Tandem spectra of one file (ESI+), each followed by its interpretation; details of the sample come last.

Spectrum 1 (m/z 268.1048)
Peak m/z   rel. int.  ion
119.034    0.026
132.077    0.027
136.062    1.000      C5H6N5+ protonated adenine
137.046    0.412      C5H5N4O+
268.104    0.556      precursor
Assignment: [M+H]+ of C10H13N5O4, probably Adenosine, Nc1ncnc2c1ncn2C1OC(CO)C(O)C1O. Likely class: Purine nucleosides. RT 0.3 min.
Candidates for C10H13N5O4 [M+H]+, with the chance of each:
Adenosine, Nc1ncnc2c1ncn2C1OC(CO)C(O)C1O (0.83)
other (0.17)

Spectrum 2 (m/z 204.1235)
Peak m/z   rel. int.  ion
84.987     0.018
85.028     0.183      C4H5O2+
86.024     0.010      C3H4NO2+
86.098     0.013
102.036    0.010
102.055    0.019      C4H8NO2+
113.021    0.088
113.049    0.007
114.014    0.012
115.039    0.012      C5H7O3+
131.016    0.011
142.029    0.012
142.047    0.009
143.121    0.009
144.102    0.052      C7H14NO2+
145.051    0.107
146.025    0.008
146.978    0.009
164.033    0.014
167.984    0.010
178.069    0.012
178.098    0.013
195.042    0.007
199.990    0.011
200.257    0.012
204.124    1.000      precursor
Assignment: Ion formula C9H18NO4+; adduct and structure open. This scan alone may not settle the call. RT 0.3 min.
Candidates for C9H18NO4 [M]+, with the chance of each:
Acetylcarnitine, CC(=O)OC(CC(=O)O)C[N+](C)(C)C (0.11)
other (0.89)

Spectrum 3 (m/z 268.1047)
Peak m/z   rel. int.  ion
119.036    0.026
132.077    0.038
136.062    1.000      C5H6N5+ protonated adenine
137.046    0.681      C5H5N4O+
138.047    0.052
268.103    0.530      precursor
Assignment: [M+H]+ of C10H13N5O4, probably Adenosine, Nc1ncnc2c1ncn2C1OC(CO)C(O)C1O. Likely class: Purine nucleosides. RT 0.4 min.
Candidates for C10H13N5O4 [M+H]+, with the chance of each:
Adenosine, Nc1ncnc2c1ncn2C1OC(CO)C(O)C1O (0.82)
other (0.18)

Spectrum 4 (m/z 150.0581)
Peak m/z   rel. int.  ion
102.054    0.075
104.053    0.643      C4H10NS+
105.056    0.119
106.046    0.027
122.065    0.035
125.016    0.021
128.024    0.027
128.983    0.056
131.052    0.031
131.993    0.026
132.910    0.026
133.001    0.019
133.031    0.776      C5H9O2S+
134.034    0.058
134.996    0.025
135.016    0.017
150.058    1.000      precursor
Assignment: [M+H]+ of C5H11NO2S, probably Methionine, CSCCC(N)C(=O)O. Likely class: Carboxylic acids and derivatives. This scan alone may not settle the call. RT 0.4 min.
Candidates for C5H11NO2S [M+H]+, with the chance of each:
Methionine, CSCCC(N)C(=O)O (0.80)
other (0.20)

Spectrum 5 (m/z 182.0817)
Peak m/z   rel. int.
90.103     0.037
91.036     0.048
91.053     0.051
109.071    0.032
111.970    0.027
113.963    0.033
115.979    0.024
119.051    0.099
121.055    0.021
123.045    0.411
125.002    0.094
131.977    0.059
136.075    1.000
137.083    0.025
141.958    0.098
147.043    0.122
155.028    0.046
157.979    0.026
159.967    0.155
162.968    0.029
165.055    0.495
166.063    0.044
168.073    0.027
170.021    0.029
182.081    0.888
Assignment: Neutral losses: NH3 to 165.055, CH2O2 to 136.075. Ranked ion formulas (unconfirmed): C9H12NO3+ (49% of fragment height). If right, neutral C9H11NO3, [M+H]+. If C9H12NO3+: peaks explained: 165.055 C9H9O3+, 147.043 C9H7O2+, 136.075 C8H10NO+, 123.045 C7H7O2+, 91.053 C7H7+. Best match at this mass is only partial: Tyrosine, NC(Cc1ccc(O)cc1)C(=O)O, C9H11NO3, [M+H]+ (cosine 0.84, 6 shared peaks). RT 0.4 min.

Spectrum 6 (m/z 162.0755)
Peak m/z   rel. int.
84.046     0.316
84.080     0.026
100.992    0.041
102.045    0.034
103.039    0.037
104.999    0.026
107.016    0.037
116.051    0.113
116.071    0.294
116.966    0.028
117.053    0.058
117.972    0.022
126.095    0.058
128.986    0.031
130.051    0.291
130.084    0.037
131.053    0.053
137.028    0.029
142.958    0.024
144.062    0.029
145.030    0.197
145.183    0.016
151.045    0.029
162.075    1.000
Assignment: Ion C6H12NO4+, likely [M+H]+ of C6H11NO4; structure open. RT 0.4 min.

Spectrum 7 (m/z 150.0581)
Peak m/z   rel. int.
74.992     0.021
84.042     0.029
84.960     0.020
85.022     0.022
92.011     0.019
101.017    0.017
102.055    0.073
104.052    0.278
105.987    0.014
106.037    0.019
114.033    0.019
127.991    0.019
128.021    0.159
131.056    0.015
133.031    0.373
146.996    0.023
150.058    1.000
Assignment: Ion formula C5H12NO2S+; adduct and structure open. This scan alone may not settle the call. RT 0.4 min.

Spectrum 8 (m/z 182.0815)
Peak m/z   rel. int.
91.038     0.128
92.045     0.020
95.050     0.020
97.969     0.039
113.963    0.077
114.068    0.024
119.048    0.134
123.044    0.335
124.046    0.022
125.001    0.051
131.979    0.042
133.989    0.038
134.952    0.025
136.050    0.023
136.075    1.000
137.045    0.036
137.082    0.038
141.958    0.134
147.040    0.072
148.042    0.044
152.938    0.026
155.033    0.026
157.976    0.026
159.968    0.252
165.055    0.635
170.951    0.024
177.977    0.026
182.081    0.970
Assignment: Neutral losses: NH3 to 165.055, CH2O2 to 136.075. Ranked ion formulas (unconfirmed): C9H12NO3+ (42% of fragment height). If right, neutral C9H11NO3, [M+H]+. If C9H12NO3+: peaks explained: 165.055 C9H9O3+, 136.075 C8H10NO+, 123.044 C7H7O2+, 91.038 C3H7O3+. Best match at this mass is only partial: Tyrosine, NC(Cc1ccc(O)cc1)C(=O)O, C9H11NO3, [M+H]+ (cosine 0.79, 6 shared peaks). RT 0.4 min.

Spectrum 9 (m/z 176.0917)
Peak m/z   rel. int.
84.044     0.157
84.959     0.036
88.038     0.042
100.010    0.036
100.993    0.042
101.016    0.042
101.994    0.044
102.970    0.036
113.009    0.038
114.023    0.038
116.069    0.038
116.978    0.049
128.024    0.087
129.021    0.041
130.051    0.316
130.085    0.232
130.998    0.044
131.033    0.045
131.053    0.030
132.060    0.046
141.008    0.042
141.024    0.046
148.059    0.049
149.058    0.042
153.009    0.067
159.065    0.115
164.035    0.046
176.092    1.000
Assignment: Ion C7H14NO4+, likely [M+H]+ of C7H13NO4; structure open. RT 0.4 min.

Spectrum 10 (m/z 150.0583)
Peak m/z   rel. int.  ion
85.032     0.019
85.047     0.016
92.012     0.018
102.055    0.081      C4H8NO2+
104.028    0.019
104.051    0.269
105.026    0.016
107.017    0.034      C3H7O2S+
114.052    0.014
119.018    0.033
127.033    0.024
128.026    0.019
131.029    0.028
131.075    0.016
133.032    0.257      C5H9O2S+
134.026    0.015
146.998    0.017
150.058    1.000      precursor
Assignment: Ion formula C5H12NO2S+; adduct and structure open. Likely class: Carboxylic acids and derivatives. This scan alone may not settle the call. RT 0.4 min.

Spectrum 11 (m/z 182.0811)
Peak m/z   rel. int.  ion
87.042     0.051
91.038     0.094      C3H7O3+
91.055     0.060      C7H7+ benzyl/tropylium
97.967     0.060
99.006     0.037
113.961    0.036
115.977    0.033
119.072    0.042
121.054    0.034
122.912    0.037
123.046    0.423
124.048    0.068
125.000    0.044
136.076    1.000      C8H10NO+ tyrosine immonium
141.957    0.063
147.031    0.086
149.965    0.038
153.015    0.078
154.998    0.034
157.972    0.059
159.969    0.415
164.967    0.044
165.055    0.768      C9H9O3+
167.063    0.063
171.026    0.055
177.940    0.036
177.980    0.085
182.081    0.837      precursor
Assignment: [M+H]+ of C9H11NO3, probably Tyrosine, NC(Cc1ccc(O)cc1)C(=O)O. Likely class: Carboxylic acids and derivatives. This scan alone may not settle the call. RT 0.4 min.
Candidates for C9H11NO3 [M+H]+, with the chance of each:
Tyrosine, NC(Cc1ccc(O)cc1)C(=O)O (0.77)
other (0.23)

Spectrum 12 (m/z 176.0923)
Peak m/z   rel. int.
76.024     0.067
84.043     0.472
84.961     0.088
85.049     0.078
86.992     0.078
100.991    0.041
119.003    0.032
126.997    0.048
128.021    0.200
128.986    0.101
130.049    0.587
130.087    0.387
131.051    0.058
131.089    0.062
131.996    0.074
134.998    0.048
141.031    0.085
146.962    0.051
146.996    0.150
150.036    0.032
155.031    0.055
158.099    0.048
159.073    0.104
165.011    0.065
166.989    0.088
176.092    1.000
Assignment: Ion C7H14NO4+, likely [M+H]+ of C7H13NO4; structure open. RT 0.4 min.

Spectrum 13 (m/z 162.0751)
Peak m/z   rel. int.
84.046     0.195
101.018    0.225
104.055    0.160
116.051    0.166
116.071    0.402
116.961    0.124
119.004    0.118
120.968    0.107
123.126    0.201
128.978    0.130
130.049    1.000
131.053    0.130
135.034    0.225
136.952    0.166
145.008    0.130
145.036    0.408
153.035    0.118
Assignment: Neutral losses: CH4O to 130.049, CH2O2 to 116.071. By mass alone: 130.049 C5H8NO3+, 116.071 C5H10NO2+. RT 0.4 min.

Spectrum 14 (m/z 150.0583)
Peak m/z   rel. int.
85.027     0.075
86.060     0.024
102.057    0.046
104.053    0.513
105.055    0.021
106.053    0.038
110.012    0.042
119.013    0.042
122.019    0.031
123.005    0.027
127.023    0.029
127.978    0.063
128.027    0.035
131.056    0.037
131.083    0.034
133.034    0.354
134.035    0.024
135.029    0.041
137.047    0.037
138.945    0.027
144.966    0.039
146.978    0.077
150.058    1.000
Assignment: Ion formula C5H12NO2S+; adduct and structure open. This scan alone may not settle the call. RT 0.4 min.

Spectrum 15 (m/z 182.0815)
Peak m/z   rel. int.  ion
91.041     0.052
91.056     0.104
95.048     0.054      C6H7O+
97.968     0.072
113.966    0.030
113.989    0.052
115.965    0.034
119.050    0.264
123.043    0.538      C7H7O2+
126.028    0.062
131.967    0.050
134.024    0.054      C7H4NO2+
136.076    0.955      C8H10NO+ tyrosine immonium
137.078    0.035
141.952    0.081
147.043    0.114
153.033    0.032
157.974    0.084
159.968    0.598
162.041    0.077
163.036    0.044
165.055    0.807      C9H9O3+
166.056    0.087
171.044    0.047
173.042    0.034
177.984    0.034
178.921    0.047
182.083    1.000      precursor
Assignment: [M+H]+ of C9H11NO3, probably Tyrosine, NC(Cc1ccc(O)cc1)C(=O)O. Likely class: Carboxylic acids and derivatives. This scan alone may not settle the call. RT 0.4 min.
Candidates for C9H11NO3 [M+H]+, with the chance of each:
Tyrosine, NC(Cc1ccc(O)cc1)C(=O)O (0.77)
other (0.23)

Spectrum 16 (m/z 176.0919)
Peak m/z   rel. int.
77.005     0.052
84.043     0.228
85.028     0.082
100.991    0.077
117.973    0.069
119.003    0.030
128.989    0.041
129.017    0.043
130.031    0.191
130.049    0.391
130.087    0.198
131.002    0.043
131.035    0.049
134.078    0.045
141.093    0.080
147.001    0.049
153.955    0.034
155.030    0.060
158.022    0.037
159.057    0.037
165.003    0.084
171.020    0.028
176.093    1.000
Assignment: Neutral losses: CH2O2 to 130.087, C2H6O to 130.049, C3H9NO2 to 85.028. By mass alone: 130.087 C6H12NO2+, 130.049 C5H8NO3+, 85.028 C4H5O2+. RT 0.4 min.

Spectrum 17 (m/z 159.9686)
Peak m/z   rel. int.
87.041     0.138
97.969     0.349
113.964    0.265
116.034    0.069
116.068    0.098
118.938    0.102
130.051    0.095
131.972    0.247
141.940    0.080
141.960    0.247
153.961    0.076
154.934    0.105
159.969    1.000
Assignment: Likely inorganic or metal-containing ion. RT 0.4 min.

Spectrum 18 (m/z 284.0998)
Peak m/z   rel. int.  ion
107.048    0.061
121.098    0.073
132.090    0.063
132.107    0.063
136.934    0.063
137.043    0.068
141.958    0.045
148.063    0.104      C8H8N2O+•
152.057    1.000      C5H6N5O+
153.050    0.131      C3H9N2O5+
154.044    0.045
164.989    0.043
182.081    0.078
185.045    0.068
188.924    0.033
195.171    0.043
197.949    0.045
204.019    0.063
209.001    0.058
214.944    0.053
222.014    0.088
226.029    0.099
231.024    0.099
246.891    0.066
247.238    0.056
260.943    0.063
281.969    0.030
Assignment: Ion C10H14N5O5+, likely [M+H]+ of C10H13N5O5; structure open. This scan alone may not settle the call. RT 0.4 min.
Candidates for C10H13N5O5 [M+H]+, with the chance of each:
Guanosine, Nc1nc2c(ncn2C2OC(CO)C(O)C2O)c(=O)[nH]1 (0.09)
Nc1[nH]c(=O)nc2c1ncn2C1(O)C(O)COC1CO (0.03)
other (0.88)

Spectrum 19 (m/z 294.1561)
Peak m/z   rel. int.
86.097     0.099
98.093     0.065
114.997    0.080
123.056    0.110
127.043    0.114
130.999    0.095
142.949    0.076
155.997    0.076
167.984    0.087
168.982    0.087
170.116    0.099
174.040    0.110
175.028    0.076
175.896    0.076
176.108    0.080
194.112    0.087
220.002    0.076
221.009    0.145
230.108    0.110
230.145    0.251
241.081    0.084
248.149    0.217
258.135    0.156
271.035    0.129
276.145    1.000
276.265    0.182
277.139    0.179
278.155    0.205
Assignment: Ion formula C12H24NO7+; adduct and structure open. This scan alone may not settle the call. RT 0.5 min.

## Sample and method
Instrument: maXis
Preparation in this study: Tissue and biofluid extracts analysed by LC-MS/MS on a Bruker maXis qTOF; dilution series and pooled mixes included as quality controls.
Run type: pooled QC
Dataset: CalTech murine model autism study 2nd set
